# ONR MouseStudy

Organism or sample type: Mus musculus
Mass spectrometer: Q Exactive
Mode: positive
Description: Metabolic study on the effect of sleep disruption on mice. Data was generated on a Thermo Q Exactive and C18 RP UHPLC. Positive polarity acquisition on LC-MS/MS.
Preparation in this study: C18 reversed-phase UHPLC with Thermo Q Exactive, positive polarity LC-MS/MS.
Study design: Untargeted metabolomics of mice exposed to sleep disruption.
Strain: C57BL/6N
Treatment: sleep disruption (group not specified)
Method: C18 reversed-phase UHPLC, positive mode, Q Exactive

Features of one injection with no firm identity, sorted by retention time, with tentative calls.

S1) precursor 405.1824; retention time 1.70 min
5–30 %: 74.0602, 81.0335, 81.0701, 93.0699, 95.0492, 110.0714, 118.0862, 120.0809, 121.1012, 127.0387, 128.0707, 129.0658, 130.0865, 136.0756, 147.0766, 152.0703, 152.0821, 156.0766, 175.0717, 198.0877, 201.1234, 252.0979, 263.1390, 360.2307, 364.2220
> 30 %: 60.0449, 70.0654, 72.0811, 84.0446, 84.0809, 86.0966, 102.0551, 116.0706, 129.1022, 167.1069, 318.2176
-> Fragments with one fitting formula: 130.0865 C6H12NO2+, 129.0658 C5H9N2O2+, 120.0809 C8H10N+, 118.0862 C5H12NO2+, 116.0706 C5H10NO2+, 102.0551 C4H8NO2+, 93.0699 C7H9+, 86.0966 C5H12N+, 84.0809 C5H10N+, 84.0446 C4H6NO+, 81.0701 C6H9+, 74.0602 C3H8NO+, 72.0811 C4H10N+, 70.0654 C4H8N+, 60.0449 C2H6NO+. Often a marker: 120.0809 (phenylalanine immonium), 86.0966 (leucine or isoleucine immonium), 84.0809 (lysine or pipecolate immonium); isomers are possible. No confident formula. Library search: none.

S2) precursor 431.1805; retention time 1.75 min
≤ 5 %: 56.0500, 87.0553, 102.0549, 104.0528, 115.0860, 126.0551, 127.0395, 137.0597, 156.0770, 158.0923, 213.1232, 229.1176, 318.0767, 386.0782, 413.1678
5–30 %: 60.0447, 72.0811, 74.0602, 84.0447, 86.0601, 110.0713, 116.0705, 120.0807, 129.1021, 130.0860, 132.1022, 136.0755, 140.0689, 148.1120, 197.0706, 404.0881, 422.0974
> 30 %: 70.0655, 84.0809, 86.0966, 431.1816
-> Fragments with one fitting formula: 148.1120 C10H14N+, 132.1022 C6H14NO2+, 127.0395 C6H7O3+, 120.0807 C8H10N+, 116.0705 C5H10NO2+, 102.0549 C4H8NO2+, 87.0553 C3H7N2O+, 86.0966 C5H12N+, 86.0601 C4H8NO+, 84.0809 C5H10N+, 84.0447 C4H6NO+, 74.0602 C3H8NO+, 72.0811 C4H10N+, 70.0655 C4H8N+, 60.0447 C2H6NO+. Often a marker: 86.0966 (leucine or isoleucine immonium), 84.0809 (lysine or pipecolate immonium), 84.0447 (glutamate or glutamine fragment); isomers are possible. No confident formula. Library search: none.

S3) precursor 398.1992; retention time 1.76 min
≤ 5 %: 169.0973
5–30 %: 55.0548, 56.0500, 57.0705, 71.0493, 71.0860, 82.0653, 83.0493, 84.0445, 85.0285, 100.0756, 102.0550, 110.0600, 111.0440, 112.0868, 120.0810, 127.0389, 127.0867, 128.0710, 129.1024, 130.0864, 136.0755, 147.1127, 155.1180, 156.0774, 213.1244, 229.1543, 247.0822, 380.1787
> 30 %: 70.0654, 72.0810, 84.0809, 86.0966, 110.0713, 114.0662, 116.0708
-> Fragments with one fitting formula: 147.1127 C6H15N2O2+, 128.0710 C6H10NO2+, 120.0810 C8H10N+, 116.0708 C5H10NO2+, 102.0550 C4H8NO2+, 86.0966 C5H12N+, 85.0285 C4H5O2+, 84.0809 C5H10N+, 84.0445 C4H6NO+, 82.0653 C5H8N+, 72.0810 C4H10N+, 71.0860 C5H11+, 70.0654 C4H8N+, 57.0705 C4H9+, 56.0500 C3H6N+, 55.0548 C4H7+. Often a marker: 86.0966 (leucine or isoleucine immonium), 84.0809 (lysine or pipecolate immonium), 84.0445 (glutamate or glutamine fragment); isomers are possible. No confident formula. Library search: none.

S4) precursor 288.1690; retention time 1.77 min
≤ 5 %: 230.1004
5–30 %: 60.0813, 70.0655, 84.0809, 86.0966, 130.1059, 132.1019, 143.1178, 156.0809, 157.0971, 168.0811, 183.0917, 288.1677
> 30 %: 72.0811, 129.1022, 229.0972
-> Fragments with one fitting formula: 156.0809 C11H10N+, 86.0966 C5H12N+, 84.0809 C5H10N+, 72.0811 C4H10N+, 70.0655 C4H8N+, 60.0813 C3H10N+. Often a marker: 86.0966 (leucine or isoleucine immonium); isomers are possible. No confident formula. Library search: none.

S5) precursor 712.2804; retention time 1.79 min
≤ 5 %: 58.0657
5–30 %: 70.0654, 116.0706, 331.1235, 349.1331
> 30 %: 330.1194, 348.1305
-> Fragments with one fitting formula: 116.0706 C5H10NO2+, 70.0654 C4H8N+. Ranked ion formulas (unconfirmed): C33H46NO16+ 0.45. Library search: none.

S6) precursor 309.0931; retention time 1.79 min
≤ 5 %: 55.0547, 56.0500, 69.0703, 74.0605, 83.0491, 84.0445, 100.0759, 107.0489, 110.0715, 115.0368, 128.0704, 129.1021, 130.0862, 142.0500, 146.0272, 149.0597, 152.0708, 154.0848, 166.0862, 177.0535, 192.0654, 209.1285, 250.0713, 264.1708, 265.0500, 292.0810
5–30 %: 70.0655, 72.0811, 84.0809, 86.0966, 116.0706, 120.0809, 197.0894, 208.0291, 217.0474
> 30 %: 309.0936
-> Fragments with one fitting formula: 142.0500 C6H8NO3+, 116.0706 C5H10NO2+, 100.0759 C5H10NO+, 86.0966 C5H12N+, 84.0809 C5H10N+, 84.0445 C4H6NO+, 74.0605 C3H8NO+, 72.0811 C4H10N+, 70.0655 C4H8N+, 69.0703 C5H9+, 56.0500 C3H6N+, 55.0547 C4H7+. Often a marker: 86.0966 (leucine or isoleucine immonium), 84.0809 (lysine or pipecolate immonium), 84.0445 (glutamate or glutamine fragment); isomers are possible. No confident formula. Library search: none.

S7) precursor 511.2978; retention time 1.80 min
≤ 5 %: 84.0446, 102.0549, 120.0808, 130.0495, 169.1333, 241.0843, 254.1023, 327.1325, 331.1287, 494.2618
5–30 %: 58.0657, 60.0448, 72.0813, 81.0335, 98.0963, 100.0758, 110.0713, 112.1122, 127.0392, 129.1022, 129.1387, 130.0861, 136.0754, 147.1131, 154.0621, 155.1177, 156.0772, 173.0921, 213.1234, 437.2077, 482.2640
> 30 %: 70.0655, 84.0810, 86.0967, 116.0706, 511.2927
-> Fragments with one fitting formula: 130.0495 C5H8NO3+, 129.1387 C7H17N2+, 120.0808 C8H10N+, 116.0706 C5H10NO2+, 112.1122 C7H14N+, 102.0549 C4H8NO2+, 98.0963 C6H12N+, 86.0967 C5H12N+, 84.0810 C5H10N+, 84.0446 C4H6NO+, 72.0813 C4H10N+, 70.0655 C4H8N+, 60.0448 C2H6NO+, 58.0657 C3H8N+. Often a marker: 86.0967 (leucine or isoleucine immonium), 84.0810 (lysine or pipecolate immonium), 70.0655 (proline immonium); isomers are possible. No confident formula. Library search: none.

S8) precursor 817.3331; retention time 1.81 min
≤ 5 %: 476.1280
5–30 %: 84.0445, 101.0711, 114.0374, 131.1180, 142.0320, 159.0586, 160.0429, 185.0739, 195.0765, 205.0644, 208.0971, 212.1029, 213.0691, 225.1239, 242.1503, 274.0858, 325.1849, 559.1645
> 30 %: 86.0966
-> Fragments with one fitting formula: 101.0711 C4H9N2O+, 86.0966 C5H12N+, 84.0445 C4H6NO+. Often a marker: 86.0966 (leucine or isoleucine immonium); isomers are possible. No confident formula. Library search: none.

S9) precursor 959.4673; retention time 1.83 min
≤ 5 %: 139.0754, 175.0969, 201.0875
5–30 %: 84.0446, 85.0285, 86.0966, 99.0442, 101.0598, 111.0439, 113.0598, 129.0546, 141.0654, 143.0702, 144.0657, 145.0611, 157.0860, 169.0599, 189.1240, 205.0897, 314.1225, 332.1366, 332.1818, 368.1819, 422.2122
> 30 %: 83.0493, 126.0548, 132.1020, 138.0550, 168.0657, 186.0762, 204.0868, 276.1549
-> Fragments with one fitting formula: 144.0657 C6H10NO3+, 141.0654 C6H9N2O2+, 86.0966 C5H12N+, 85.0285 C4H5O2+, 84.0446 C4H6NO+. Often a marker: 86.0966 (leucine or isoleucine immonium); isomers are possible. No confident formula. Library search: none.

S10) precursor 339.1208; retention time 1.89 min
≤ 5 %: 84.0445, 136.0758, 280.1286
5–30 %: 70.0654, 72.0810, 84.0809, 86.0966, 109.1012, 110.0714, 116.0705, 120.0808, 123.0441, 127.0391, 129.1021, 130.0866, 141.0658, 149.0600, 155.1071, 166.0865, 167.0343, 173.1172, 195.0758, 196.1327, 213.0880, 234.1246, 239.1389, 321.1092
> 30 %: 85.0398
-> Fragments with one fitting formula: 155.1071 C9H15O2+, 141.0658 C6H9N2O2+, 130.0866 C6H12NO2+, 120.0808 C8H10N+, 116.0705 C5H10NO2+, 109.1012 C8H13+, 86.0966 C5H12N+, 85.0398 C3H5N2O+, 84.0809 C5H10N+, 72.0810 C4H10N+, 70.0654 C4H8N+. Often a marker: 120.0808 (phenylalanine immonium), 86.0966 (leucine or isoleucine immonium), 84.0809 (lysine or pipecolate immonium); isomers are possible. Ranked ion formulas (unconfirmed): C15H20ClN4O3+ 0.10. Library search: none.

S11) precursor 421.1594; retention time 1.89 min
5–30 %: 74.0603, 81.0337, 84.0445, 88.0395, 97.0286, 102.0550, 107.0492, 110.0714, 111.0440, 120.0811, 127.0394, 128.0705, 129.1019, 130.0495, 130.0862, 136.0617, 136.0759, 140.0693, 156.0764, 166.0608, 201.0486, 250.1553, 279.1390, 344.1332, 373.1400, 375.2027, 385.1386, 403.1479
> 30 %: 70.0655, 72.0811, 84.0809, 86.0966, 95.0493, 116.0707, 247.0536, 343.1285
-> Neutral losses: H2O to 403.1479, 2 H2O to 385.1386. Fragments with one fitting formula: 156.0764 C6H10N3O2+, 130.0495 C5H8NO3+, 127.0394 C6H7O3+, 120.0811 C8H10N+, 116.0707 C5H10NO2+, 102.0550 C4H8NO2+, 97.0286 C5H5O2+, 88.0395 C3H6NO2+, 86.0966 C5H12N+, 84.0809 C5H10N+, 84.0445 C4H6NO+, 74.0603 C3H8NO+, 72.0811 C4H10N+, 70.0655 C4H8N+. Often a marker: 120.0811 (phenylalanine immonium), 86.0966 (leucine or isoleucine immonium), 84.0809 (lysine or pipecolate immonium); isomers are possible. Ranked ion formulas (unconfirmed): C14H26N6O7P+ 0.25. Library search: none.

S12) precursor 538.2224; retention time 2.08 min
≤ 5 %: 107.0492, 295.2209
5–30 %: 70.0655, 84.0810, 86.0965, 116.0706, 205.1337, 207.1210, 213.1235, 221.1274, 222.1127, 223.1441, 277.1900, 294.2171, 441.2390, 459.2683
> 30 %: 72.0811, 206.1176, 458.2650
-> C25H36N3O8S+; most likely C25H35N3O8S as [M+H]+. No structure assigned.
Peak assignments: 70.0655: C4H8N+; 72.0811: C4H10N+; 84.0810: C5H10N+; 86.0965: C5H12N+; 107.0492: C7H7O+; 116.0706: C5H10NO2+; 205.1337: C12H17N2O+; 206.1176: C12H16NO2+; 213.1235: C10H17N2O3+; 221.1274: C12H17N2O2+; 222.1127: C12H16NO3+; 223.1441: C12H19N2O2+; 277.1900: C16H25N2O2+; 294.2171: C16H28N3O2+; 441.2390: C25H33N2O5+ loss of H3NO3S; 458.2650: C25H36N3O5+ loss of SO3

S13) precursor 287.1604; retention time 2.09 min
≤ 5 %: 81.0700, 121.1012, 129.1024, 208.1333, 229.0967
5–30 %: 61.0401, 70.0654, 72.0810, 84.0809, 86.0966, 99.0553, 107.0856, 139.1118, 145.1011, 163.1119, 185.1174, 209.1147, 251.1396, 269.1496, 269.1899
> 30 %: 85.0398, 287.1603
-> Ion formula probably C13H23N2O5+.
Peak assignments: 70.0654: C4H8N+; 72.0810: C4H10N+; 81.0700: C6H9+; 84.0809: C5H10N+; 85.0398: C3H5N2O+; 86.0966: C5H12N+; 99.0553: C4H7N2O+; 107.0856: C8H11+; 129.1024: C6H13N2O+; 139.1118: C9H15O+; 145.1011: C11H13+; 163.1119: C11H15O+; 185.1174: C10H17O3+; 208.1333: C12H18NO2+ loss of CH5NO3; 251.1396: C13H19N2O3+ loss of 2 H2O; 269.1496: C13H21N2O4+ loss of H2O; 287.1603: precursor

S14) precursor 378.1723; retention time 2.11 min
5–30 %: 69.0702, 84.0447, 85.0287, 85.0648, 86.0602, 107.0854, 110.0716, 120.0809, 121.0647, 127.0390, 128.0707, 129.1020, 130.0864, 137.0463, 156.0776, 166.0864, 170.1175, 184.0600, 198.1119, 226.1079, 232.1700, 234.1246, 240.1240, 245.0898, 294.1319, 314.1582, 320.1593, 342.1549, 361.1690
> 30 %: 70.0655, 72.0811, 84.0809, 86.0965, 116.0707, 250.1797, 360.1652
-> Ion formula probably C16H28NO9+.
Peak assignments: 69.0702: C5H9+; 70.0655: C4H8N+; 72.0811: C4H10N+; 84.0447: C4H6NO+; 84.0809: C5H10N+; 85.0287: C4H5O2+; 85.0648: C5H9O+; 86.0602: C4H8NO+; 86.0965: C5H12N+; 107.0854: C8H11+; 116.0707: C5H10NO2+; 120.0809: C8H10N+; 121.0647: C8H9O+; 127.0390: C6H7O3+; 128.0707: C6H10NO2+; 130.0864: C6H12NO2+; 137.0463: C7H7NO2+•; 166.0864: C9H12NO2+; 170.1175: C9H16NO2+; 184.0600: C8H10NO4+; 198.1119: C10H16NO3+; 226.1079: C11H16NO4+; 232.1700: C15H22NO+; 234.1246: C14H18O3+•; 240.1240: C12H18NO4+; 245.0898: C10H15NO6+•; 294.1319: C15H20NO5+ loss of CH8O4; 314.1582: C15H24NO6+ loss of CH2O2 + H2O; 342.1549: C16H24NO7+ loss of 2 H2O; 360.1652: C16H26NO8+ loss of H2O

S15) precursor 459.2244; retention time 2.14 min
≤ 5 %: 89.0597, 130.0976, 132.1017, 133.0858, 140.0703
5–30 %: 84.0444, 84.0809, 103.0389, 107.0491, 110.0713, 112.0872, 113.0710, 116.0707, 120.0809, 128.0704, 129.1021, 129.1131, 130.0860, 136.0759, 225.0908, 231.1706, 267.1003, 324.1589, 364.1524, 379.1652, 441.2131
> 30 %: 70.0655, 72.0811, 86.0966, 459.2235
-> Neutral losses: H2O to 441.2131. Fragments with one fitting formula: 136.0759 C8H10NO+, 129.1131 C5H13N4+, 120.0809 C8H10N+, 116.0707 C5H10NO2+, 113.0710 C5H9N2O+, 103.0389 C4H7O3+, 89.0597 C4H9O2+, 86.0966 C5H12N+, 84.0809 C5H10N+, 84.0444 C4H6NO+, 72.0811 C4H10N+, 70.0655 C4H8N+. Often a marker: 86.0966 (leucine or isoleucine immonium), 84.0809 (lysine or pipecolate immonium), 70.0655 (proline immonium); isomers are possible. Ranked ion formulas (unconfirmed): C23H31N4O6+ 0.18. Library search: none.

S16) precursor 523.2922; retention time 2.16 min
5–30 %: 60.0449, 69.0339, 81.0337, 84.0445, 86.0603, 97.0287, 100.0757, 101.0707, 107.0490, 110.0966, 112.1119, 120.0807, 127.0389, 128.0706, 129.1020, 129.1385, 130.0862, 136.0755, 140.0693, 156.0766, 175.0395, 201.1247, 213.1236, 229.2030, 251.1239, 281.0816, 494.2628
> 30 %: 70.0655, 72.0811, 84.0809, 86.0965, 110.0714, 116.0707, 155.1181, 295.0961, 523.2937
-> Fragments with one fitting formula: 155.1181 C8H15N2O+, 129.1385 C7H17N2+, 120.0807 C8H10N+, 116.0707 C5H10NO2+, 112.1119 C7H14N+, 110.0966 C7H12N+, 101.0707 C4H9N2O+, 97.0287 C5H5O2+, 86.0965 C5H12N+, 86.0603 C4H8NO+, 84.0809 C5H10N+, 84.0445 C4H6NO+, 72.0811 C4H10N+, 70.0655 C4H8N+, 69.0339 C4H5O+, 60.0449 C2H6NO+. Often a marker: 120.0807 (phenylalanine immonium), 86.0965 (leucine or isoleucine immonium), 84.0809 (lysine or pipecolate immonium); isomers are possible. No confident formula. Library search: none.
